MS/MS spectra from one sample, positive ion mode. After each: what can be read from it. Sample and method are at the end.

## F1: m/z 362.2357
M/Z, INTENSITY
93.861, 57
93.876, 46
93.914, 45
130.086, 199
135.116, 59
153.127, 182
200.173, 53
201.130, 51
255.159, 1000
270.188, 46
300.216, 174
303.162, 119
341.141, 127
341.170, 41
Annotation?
Losses from the precursor: C3H9N to 303.162. Ranked ion formulas (unconfirmed): C18H36NO4S+ (56% of fragment height). Top candidate: [M+H]+ of C18H35NO4S. Under C18H36NO4S+: fragment formulas: 303.162 C15H27O4S+, 300.216 C16H30NO4+, 270.188 C15H28NOS+, 255.159 C14H23O4+, 201.130 C11H21OS+, 153.127 C10H17O+, 135.116 C10H15+, 130.086 C6H12NO2+. It comes off at 8.5 min.

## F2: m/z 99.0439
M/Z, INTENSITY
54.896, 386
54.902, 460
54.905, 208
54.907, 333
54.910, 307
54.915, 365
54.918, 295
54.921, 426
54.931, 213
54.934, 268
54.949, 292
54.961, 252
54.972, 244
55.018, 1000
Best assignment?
The ion is C5H7O2+. Much of the strong signal is not assigned to this ion. It comes off at 8.8 min.

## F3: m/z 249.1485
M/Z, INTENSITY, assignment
93.906, 122, 
121.064, 115, C8H9O+
163.148, 116, C12H19+
175.147, 179, C13H19+
195.832, 124, 
195.929, 120, 
195.958, 151, 
196.037, 121, 
200.174, 160, 
203.143, 220, C14H19O+
207.101, 709, C12H15O3+
213.126, 133, 
231.138, 1000, C15H19O2+
231.174, 161, 
What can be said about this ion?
Likely formula C15H20O3 ([M+H]+, ion C15H21O3+). Confidence 0.73. It comes off at 7.9 min.

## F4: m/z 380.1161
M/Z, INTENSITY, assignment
93.859, 92, 
93.869, 64, 
93.883, 87, 
93.891, 72, 
93.912, 98, 
93.944, 67, 
93.972, 73, 
131.122, 77, 
164.106, 103, C10H14NO+
195.861, 88, 
195.978, 77, 
300.159, 1000, C18H22NO3+
341.114, 264, 
342.978, 90, 
Identity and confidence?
Tentative composition C18H22NO6S+. Confidence 0.57. It comes off at 9.0 min.

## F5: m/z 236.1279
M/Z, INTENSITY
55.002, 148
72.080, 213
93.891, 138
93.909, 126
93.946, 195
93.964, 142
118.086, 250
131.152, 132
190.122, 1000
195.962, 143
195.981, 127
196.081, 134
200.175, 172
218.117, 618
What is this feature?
The ion is C13H18NO3+. Much of the strong signal is not assigned to this ion. It comes off at 7.5 min.

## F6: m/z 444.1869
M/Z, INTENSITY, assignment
120.080, 86, 
131.124, 107, 
195.863, 103, 
196.012, 90, 
200.175, 80, 
215.105, 80, C14H15O2+
233.117, 811, C14H17O3+
251.128, 1000, C14H19O4+
270.179, 89, 
341.080, 273, 
343.012, 77, 
352.889, 109, 
409.267, 84, 
426.147, 72, 
Annotation?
Likely formula C20H26O10 ([M+NH4]+, ion C20H30NO10+). This scan alone may not settle the call. Confidence 0.86. It comes off at 6.3 min.
Candidates for C20H26O10 [M+NH4]+, with the chance of each: delta-CEHC glucuronide, Cc1cc(OC2OC(C(=O)O)C(O)C(O)C2O)cc2c1OC(C)(CCC(=O)O)CC2: 10%; not listed: 90%

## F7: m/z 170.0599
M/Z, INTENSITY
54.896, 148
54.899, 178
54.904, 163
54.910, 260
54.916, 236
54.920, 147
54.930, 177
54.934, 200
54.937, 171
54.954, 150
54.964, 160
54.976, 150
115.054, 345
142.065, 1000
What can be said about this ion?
Likely formula C11H7NO ([M+H]+, ion C11H8NO+). Much of the strong signal is not assigned to this ion. It comes off at 7.1 min.

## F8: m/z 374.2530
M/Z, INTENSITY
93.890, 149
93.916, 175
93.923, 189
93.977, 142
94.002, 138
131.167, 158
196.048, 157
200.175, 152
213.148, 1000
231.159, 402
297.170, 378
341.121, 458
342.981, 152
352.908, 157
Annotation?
Tentative composition C19H36NO6+. Much of the strong signal is not assigned to this ion. It comes off at 7.1 min.

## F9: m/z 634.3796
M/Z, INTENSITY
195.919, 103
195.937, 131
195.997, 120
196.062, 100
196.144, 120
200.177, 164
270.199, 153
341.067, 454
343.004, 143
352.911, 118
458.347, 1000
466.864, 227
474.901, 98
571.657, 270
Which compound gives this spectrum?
Tentative composition C31H56NO12+. It comes off at 7.6 min.

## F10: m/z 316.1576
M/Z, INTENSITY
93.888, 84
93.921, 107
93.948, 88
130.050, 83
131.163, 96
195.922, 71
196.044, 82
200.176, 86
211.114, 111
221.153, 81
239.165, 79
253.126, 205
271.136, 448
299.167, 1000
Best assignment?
Losses from the precursor: CH3NO to 271.136. It comes off at 7.1 min.

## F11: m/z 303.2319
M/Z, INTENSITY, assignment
93.912, 102, 
93.929, 95, 
93.936, 123, 
161.132, 106, C12H17+
195.947, 86, 
195.977, 94, 
200.177, 79, 
227.179, 110, C17H23+
229.195, 406, C17H25+
247.169, 101, C16H23O2+
267.211, 241, C20H27+
270.206, 117, 
283.685, 140, 
285.221, 1000, C20H29O+
Annotation?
Likely formula C20H30O2 ([M+H]+, ion C20H31O2+). Confidence 0.87. It comes off at 9.3 min.

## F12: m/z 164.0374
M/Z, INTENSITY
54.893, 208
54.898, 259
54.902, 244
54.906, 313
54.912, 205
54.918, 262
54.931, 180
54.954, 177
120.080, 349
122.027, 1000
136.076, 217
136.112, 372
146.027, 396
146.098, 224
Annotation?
Likely formula C5H9NO3S ([M+H]+, ion C5H10NO3S+). Much of the strong signal is not assigned to this ion. It comes off at 6.2 min.

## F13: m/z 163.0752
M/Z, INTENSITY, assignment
54.900, 83, 
54.905, 126, 
54.931, 81, 
93.069, 86, C7H9+
107.049, 240, C7H7O+
107.085, 120, C8H11+
117.070, 187, C9H9+
119.085, 166, C9H11+
121.065, 79, C8H9O+
121.101, 122, 
135.080, 1000, C9H11O+
135.116, 133, 
145.064, 230, C10H9O+
145.101, 236, 
What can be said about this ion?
Likely formula C10H10O2 ([M+H]+, ion C10H11O2+). Confidence 0.74. It comes off at 6.2 min.

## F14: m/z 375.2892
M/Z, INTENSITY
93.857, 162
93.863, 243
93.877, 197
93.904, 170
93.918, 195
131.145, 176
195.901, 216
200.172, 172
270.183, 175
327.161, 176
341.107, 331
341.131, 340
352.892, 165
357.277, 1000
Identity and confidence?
The ion is C24H39O3+. Much of the strong signal is not assigned to this ion. It comes off at 8.2 min.

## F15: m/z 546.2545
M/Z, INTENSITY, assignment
195.943, 127, 
197.081, 314, C10H13O4+
200.177, 139, 
237.112, 152, C13H17O4+
270.227, 164, 
335.185, 1000, C19H27O5+
341.057, 199, C10H15NO12+•
341.098, 313, 
342.986, 139, 
352.947, 120, 
353.197, 247, C22H27NO3+•
466.839, 216, 
474.920, 109, 
480.400, 117, 
Annotation?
Tentative composition C25H40NO12+. Confidence 0.57. It comes off at 7.7 min.

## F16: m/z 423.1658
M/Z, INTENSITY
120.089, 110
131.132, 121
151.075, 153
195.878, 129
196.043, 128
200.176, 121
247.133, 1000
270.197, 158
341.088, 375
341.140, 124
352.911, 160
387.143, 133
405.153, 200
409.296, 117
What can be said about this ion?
Losses from the precursor: C6H8O6 to 247.133. It comes off at 7.0 min.

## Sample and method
Organism: Homo sapiens
Instrument: LTQ Orbitrap
Material: urine
Method: positive ionization, DDA, LTQ Orbitrap
Treatment: blueberry (Vaccinium corymbosum) supplement
Time: 0 min
Data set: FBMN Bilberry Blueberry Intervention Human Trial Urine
Keywords: Metabolomics, Clinical trial, Human Urine, High Resolution LC-MS
